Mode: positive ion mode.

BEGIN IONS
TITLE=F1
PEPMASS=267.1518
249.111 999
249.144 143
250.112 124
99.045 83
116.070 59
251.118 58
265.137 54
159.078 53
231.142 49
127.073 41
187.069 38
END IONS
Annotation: Tentative composition C13H24NaO4+. This scan alone may not settle the call. tR 3.1 min.

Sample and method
Source: Mus musculus
Acquired on: maXis
Preparation in this study: Mouse samples and SA113 culture extracts (EtOAc/CHCl3 or MeOH) analysed by LC-MS on a maXis qTOF instrument.
Group: G3
Title: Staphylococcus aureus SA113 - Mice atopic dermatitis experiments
